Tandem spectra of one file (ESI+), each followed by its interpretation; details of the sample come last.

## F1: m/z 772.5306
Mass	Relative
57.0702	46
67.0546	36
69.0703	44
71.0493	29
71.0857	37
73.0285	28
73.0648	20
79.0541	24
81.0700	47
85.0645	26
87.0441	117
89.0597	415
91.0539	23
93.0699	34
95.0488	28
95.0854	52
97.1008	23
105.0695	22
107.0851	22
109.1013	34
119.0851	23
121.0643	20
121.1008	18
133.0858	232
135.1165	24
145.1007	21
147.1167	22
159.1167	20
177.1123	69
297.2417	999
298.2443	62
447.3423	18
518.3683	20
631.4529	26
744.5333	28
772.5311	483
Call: Likely formula C39H71N7O7 ([M+Na]+, ion C39H71N7NaO7+). Another ion of the same compound would help confirm this. Retention 376 s.
Peak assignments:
- m/z 57.0702 C4H9+
- m/z 69.0703 C5H9+
- m/z 81.0700 C6H9+
- m/z 87.0441 C4H7O2+
- m/z 95.0854 C7H11+
- m/z 297.2417 C18H33O3+
- m/z 772.5311 precursor

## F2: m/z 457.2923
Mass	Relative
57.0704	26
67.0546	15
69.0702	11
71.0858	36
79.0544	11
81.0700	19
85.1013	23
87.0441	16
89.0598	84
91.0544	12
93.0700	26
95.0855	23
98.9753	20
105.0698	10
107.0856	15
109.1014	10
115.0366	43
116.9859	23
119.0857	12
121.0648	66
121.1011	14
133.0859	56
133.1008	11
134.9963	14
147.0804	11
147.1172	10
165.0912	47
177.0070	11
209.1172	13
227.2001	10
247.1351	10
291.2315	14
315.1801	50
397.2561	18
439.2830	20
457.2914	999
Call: Precursor loses H2O to 439.2830. By mass alone: 147.1172 C11H15+, 121.1011 C9H13+, 121.0648 C8H9O+, 119.0857 C9H11+, 109.1014 C8H13+, 107.0856 C8H11+, 105.0698 C8H9+, 95.0855 C7H11+, 93.0700 C7H9+, 91.0544 C7H7+, 89.0598 C4H9O2+, 87.0441 C4H7O2+, 85.1013 C6H13+, 81.0700 C6H9+, 79.0544 C6H7+, 71.0858 C5H11+, 69.0702 C5H9+, 67.0546 C5H7+, 57.0704 C4H9+. Often a marker: 89.0598 (polyethylene glycol unit); isomers are possible. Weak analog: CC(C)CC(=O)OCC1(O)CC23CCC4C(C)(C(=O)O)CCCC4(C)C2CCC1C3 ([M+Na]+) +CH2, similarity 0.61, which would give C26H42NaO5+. Retention 413 s.

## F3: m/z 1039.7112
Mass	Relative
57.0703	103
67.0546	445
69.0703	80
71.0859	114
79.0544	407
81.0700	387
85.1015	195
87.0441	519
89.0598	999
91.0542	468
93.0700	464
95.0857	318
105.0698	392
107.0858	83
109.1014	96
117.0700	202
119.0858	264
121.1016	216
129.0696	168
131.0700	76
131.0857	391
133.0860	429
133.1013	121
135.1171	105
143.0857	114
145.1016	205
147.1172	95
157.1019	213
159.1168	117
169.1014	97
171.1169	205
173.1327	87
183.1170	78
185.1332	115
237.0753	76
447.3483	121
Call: By mass alone: 173.1327 C13H17+, 171.1169 C13H15+, 169.1014 C13H13+, 159.1168 C12H15+, 157.1019 C12H13+, 147.1172 C11H15+, 145.1016 C11H13+, 143.0857 C11H11+, 135.1171 C10H15+, 131.0857 C10H11+, 129.0696 C10H9+, 121.1016 C9H13+, 119.0858 C9H11+, 117.0700 C9H9+, 109.1014 C8H13+, 107.0858 C8H11+, 105.0698 C8H9+, 95.0857 C7H11+, 93.0700 C7H9+, 91.0542 C7H7+, 89.0598 C4H9O2+, 87.0441 C4H7O2+, 85.1015 C6H13+, 81.0700 C6H9+, 79.0544 C6H7+, 71.0859 C5H11+, 69.0703 C5H9+, 67.0546 C5H7+, 57.0703 C4H9+. Often a marker: 91.0542 (benzyl or tropylium), 89.0598 (polyethylene glycol unit); isomers are possible. Retention 493 s.

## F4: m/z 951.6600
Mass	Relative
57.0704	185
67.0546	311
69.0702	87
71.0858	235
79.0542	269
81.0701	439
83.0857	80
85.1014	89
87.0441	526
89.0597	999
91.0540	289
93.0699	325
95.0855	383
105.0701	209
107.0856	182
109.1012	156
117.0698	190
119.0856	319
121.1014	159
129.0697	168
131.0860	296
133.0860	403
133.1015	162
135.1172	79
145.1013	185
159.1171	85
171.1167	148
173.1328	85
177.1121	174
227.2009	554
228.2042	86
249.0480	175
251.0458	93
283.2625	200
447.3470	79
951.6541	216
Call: Likely formula C48H96O16 ([M+Na]+, ion C48H96NaO16+). Another ion of the same compound would help confirm this. Retention 495 s.
Peak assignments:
- m/z 57.0704 C4H9+
- m/z 67.0546 C5H7+
- m/z 69.0702 C5H9+
- m/z 71.0858 C5H11+
- m/z 79.0542 C6H7+
- m/z 81.0701 C6H9+
- m/z 83.0857 C6H11+
- m/z 85.1014 C6H13+
- m/z 87.0441 C4H7O2+
- m/z 89.0597 C4H9O2+
- m/z 91.0540 C7H7+
- m/z 93.0699 C7H9+
- m/z 95.0855 C7H11+
- m/z 105.0701 C8H9+
- m/z 107.0856 C8H11+
- m/z 109.1012 C8H13+
- m/z 117.0698 C9H9+
- m/z 119.0856 C9H11+
- m/z 121.1014 C9H13+
- m/z 129.0697 C10H9+
- m/z 131.0860 C10H11+
- m/z 135.1172 C10H15+
- m/z 145.1013 C11H13+
- m/z 159.1171 C12H15+
- m/z 171.1167 C13H15+
- m/z 173.1328 C13H17+
- m/z 177.1121 C8H17O4+
- m/z 227.2009 C14H27O2+
- m/z 283.2625 C18H35O2+
- m/z 447.3470 C28H47O4+
- m/z 951.6541 precursor

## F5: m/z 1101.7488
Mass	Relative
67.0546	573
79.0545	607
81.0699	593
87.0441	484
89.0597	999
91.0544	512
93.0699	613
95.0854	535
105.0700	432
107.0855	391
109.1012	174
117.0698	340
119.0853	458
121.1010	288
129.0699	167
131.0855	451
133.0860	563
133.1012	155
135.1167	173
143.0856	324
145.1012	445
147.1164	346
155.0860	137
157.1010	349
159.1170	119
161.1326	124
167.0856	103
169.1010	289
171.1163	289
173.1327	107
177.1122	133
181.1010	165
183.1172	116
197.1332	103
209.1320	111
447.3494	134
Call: Likely formula C54H110O20 ([M+Na]+, ion C54H110NaO20+). Another ion of the same compound would help confirm this. Retention 484 s.
Peak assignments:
- m/z 67.0546 C5H7+
- m/z 79.0545 C6H7+
- m/z 81.0699 C6H9+
- m/z 87.0441 C4H7O2+
- m/z 89.0597 C4H9O2+
- m/z 91.0544 C7H7+
- m/z 93.0699 C7H9+
- m/z 95.0854 C7H11+
- m/z 105.0700 C8H9+
- m/z 107.0855 C8H11+
- m/z 109.1012 C8H13+
- m/z 117.0698 C9H9+
- m/z 119.0853 C9H11+
- m/z 121.1010 C9H13+
- m/z 129.0699 C10H9+
- m/z 131.0855 C10H11+
- m/z 135.1167 C10H15+
- m/z 143.0856 C11H11+
- m/z 145.1012 C11H13+
- m/z 147.1164 C11H15+
- m/z 155.0860 C12H11+
- m/z 157.1010 C12H13+
- m/z 159.1170 C12H15+
- m/z 161.1326 C12H17+
- m/z 167.0856 C13H11+
- m/z 169.1010 C13H13+
- m/z 171.1163 C13H15+
- m/z 173.1327 C13H17+
- m/z 177.1122 C8H17O4+
- m/z 181.1010 C14H13+
- m/z 183.1172 C14H15+
- m/z 197.1332 C15H17+
- m/z 209.1320 C16H17+

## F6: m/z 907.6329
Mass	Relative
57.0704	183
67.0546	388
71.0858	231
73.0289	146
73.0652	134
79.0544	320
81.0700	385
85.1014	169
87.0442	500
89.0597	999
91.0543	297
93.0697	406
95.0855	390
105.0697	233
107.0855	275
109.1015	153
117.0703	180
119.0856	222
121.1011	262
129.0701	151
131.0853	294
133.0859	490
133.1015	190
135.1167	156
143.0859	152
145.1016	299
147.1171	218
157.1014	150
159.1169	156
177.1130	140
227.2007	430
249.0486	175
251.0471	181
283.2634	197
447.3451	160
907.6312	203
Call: Likely formula C46H92O15 ([M+Na]+, ion C46H92NaO15+). Another ion of the same compound would help confirm this. Retention 497 s.
Peak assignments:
- m/z 57.0704 C4H9+
- m/z 67.0546 C5H7+
- m/z 71.0858 C5H11+
- m/z 73.0289 C3H5O2+
- m/z 73.0652 C4H9O+
- m/z 79.0544 C6H7+
- m/z 81.0700 C6H9+
- m/z 85.1014 C6H13+
- m/z 87.0442 C4H7O2+
- m/z 89.0597 C4H9O2+
- m/z 91.0543 C7H7+
- m/z 93.0697 C7H9+
- m/z 95.0855 C7H11+
- m/z 105.0697 C8H9+
- m/z 107.0855 C8H11+
- m/z 109.1015 C8H13+
- m/z 117.0703 C9H9+
- m/z 119.0856 C9H11+
- m/z 121.1011 C9H13+
- m/z 129.0701 C10H9+
- m/z 131.0853 C10H11+
- m/z 135.1167 C10H15+
- m/z 143.0859 C11H11+
- m/z 145.1016 C11H13+
- m/z 147.1171 C11H15+
- m/z 157.1014 C12H13+
- m/z 159.1169 C12H15+
- m/z 177.1130 C8H17O4+
- m/z 227.2007 C14H27O2+
- m/z 283.2634 C18H35O2+
- m/z 907.6312 precursor

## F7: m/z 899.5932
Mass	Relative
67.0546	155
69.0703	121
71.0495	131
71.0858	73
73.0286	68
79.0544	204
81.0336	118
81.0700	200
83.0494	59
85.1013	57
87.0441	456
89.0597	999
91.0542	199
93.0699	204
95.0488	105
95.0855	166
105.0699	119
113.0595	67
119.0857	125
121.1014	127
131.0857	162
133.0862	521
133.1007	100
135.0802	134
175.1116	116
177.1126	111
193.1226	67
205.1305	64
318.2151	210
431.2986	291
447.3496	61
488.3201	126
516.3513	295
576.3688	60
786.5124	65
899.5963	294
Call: By mass alone: 131.0857 C10H11+, 121.1014 C9H13+, 119.0857 C9H11+, 105.0699 C8H9+, 95.0855 C7H11+, 93.0699 C7H9+, 91.0542 C7H7+, 89.0597 C4H9O2+, 87.0441 C4H7O2+, 85.1013 C6H13+, 83.0494 C5H7O+, 81.0700 C6H9+, 81.0336 C5H5O+, 79.0544 C6H7+, 73.0286 C3H5O2+, 71.0858 C5H11+, 71.0495 C4H7O+, 69.0703 C5H9+, 67.0546 C5H7+. Often a marker: 91.0542 (benzyl or tropylium), 89.0597 (polyethylene glycol unit); isomers are possible. Retention 376 s.

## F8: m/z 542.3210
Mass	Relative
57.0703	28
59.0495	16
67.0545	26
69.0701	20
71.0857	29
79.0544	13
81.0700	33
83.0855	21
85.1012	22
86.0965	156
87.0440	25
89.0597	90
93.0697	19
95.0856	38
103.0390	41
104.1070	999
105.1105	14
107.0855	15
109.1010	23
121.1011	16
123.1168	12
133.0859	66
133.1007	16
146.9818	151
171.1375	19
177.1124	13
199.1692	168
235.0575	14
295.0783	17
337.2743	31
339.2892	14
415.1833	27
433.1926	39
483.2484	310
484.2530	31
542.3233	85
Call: Likely formula C26H50NO7P ([M+Na]+, ion C26H50NNaO7P+). Retention 362 s.
Peak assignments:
- m/z 86.0965 C5H12N+
- m/z 103.0390 C4H7O3+
- m/z 104.1070 C5H14NO+
- m/z 146.9818 C2H5NaO4P+
- m/z 199.1692 C12H23O2+
- m/z 483.2484 C23H41NaO7P+ loss of C3H9N
- m/z 542.3233 precursor

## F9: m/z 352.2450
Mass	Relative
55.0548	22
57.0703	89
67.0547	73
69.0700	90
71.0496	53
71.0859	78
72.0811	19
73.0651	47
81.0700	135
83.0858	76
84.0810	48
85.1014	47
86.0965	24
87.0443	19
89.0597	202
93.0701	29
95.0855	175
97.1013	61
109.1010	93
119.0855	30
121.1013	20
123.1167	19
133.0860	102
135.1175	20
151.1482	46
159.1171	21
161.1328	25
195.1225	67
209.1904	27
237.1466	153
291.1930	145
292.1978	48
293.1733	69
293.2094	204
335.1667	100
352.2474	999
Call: [M+Na]+ of C18H35NO4; a weak lead is 3-hydroxyhexadecanoyl glycine, CCCCCCCCCCCCCC(O)CC(=O)NCC(=O)O or something close to it. Class: Carboxylic acids and derivatives. Another ion of the same compound would help confirm this. Retention 386 s.
Peak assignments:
- m/z 55.0548 C4H7+
- m/z 57.0703 C4H9+
- m/z 67.0547 C5H7+
- m/z 69.0700 C5H9+
- m/z 71.0496 C4H7O+
- m/z 71.0859 C5H11+
- m/z 72.0811 C4H10N+
- m/z 73.0651 C4H9O+
- m/z 81.0700 C6H9+
- m/z 83.0858 C6H11+
- m/z 84.0810 C5H10N+
- m/z 85.1014 C6H13+
- m/z 86.0965 C5H12N+
- m/z 87.0443 C4H7O2+
- m/z 93.0701 C7H9+
- m/z 95.0855 C7H11+
- m/z 97.1013 C7H13+
- m/z 109.1010 C8H13+
- m/z 119.0855 C9H11+
- m/z 121.1013 C9H13+
- m/z 123.1167 C9H15+
- m/z 135.1175 C10H15+
- m/z 151.1482 C11H19+
- m/z 159.1171 C12H15+
- m/z 161.1328 C12H17+
- m/z 209.1904 C14H25O+
- m/z 237.1466 C12H22NaO3+
- m/z 291.1930 C16H28NaO3+ loss of C2H7NO
- m/z 293.1733 C15H26NaO4+ loss of C3H9N
- m/z 293.2094 C16H30NaO3+ loss of C2H5NO
- m/z 352.2474 precursor

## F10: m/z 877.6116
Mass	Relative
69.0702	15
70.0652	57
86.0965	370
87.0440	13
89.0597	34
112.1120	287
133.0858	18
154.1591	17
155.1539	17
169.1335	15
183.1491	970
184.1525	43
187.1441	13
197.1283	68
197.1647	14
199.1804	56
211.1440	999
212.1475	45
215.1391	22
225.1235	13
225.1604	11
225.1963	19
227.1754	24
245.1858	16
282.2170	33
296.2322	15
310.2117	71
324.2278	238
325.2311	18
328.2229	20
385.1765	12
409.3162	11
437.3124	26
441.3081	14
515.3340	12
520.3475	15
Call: By mass alone: 112.1120 C7H14N+, 86.0965 C5H12N+, 70.0652 C4H8N+. Often a marker: 86.0965 (leucine or isoleucine immonium); isomers are possible. Retention 375 s.

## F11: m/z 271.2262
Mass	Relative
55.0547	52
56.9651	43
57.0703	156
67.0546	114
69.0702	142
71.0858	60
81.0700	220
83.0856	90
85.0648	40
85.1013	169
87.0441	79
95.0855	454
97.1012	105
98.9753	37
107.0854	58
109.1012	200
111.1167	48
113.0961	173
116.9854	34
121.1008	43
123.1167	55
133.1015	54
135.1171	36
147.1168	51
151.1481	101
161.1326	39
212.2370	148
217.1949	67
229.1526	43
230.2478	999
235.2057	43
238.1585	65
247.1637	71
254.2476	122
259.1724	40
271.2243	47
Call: The ion is C16H31O3+. Retention 381 s.
Peak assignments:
- m/z 55.0547 C4H7+
- m/z 57.0703 C4H9+
- m/z 67.0546 C5H7+
- m/z 69.0702 C5H9+
- m/z 71.0858 C5H11+
- m/z 81.0700 C6H9+
- m/z 83.0856 C6H11+
- m/z 85.0648 C5H9O+
- m/z 85.1013 C6H13+
- m/z 87.0441 C4H7O2+
- m/z 95.0855 C7H11+
- m/z 97.1012 C7H13+
- m/z 107.0854 C8H11+
- m/z 109.1012 C8H13+
- m/z 111.1167 C8H15+
- m/z 113.0961 C7H13O+
- m/z 121.1008 C9H13+
- m/z 123.1167 C9H15+
- m/z 147.1168 C11H15+
- m/z 151.1481 C11H19+
- m/z 217.1949 C16H25+ loss of 3 H2O
- m/z 235.2057 C16H27O+ loss of 2 H2O
- m/z 271.2243 precursor

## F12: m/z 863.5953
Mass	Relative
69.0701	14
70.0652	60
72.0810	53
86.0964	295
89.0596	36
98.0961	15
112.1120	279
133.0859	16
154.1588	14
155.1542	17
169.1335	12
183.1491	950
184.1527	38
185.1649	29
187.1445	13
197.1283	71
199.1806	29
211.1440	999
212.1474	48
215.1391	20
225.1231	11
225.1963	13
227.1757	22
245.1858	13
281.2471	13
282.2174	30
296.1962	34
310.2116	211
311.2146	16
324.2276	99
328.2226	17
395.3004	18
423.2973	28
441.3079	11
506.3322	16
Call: By mass alone: 112.1120 C7H14N+, 86.0964 C5H12N+, 72.0810 C4H10N+, 70.0652 C4H8N+. Often a marker: 86.0964 (leucine or isoleucine immonium); isomers are possible. Retention 364 s.

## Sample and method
Sample origin: Homo sapiens
Mass spectrometer: Q Exactive
Study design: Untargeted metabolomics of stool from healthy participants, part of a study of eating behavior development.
This injection: extract: ethanol-water (9:1); method: C18 RP-UHPLC, Q Exactive, positive mode; clinical group: healthy; material: stool
Data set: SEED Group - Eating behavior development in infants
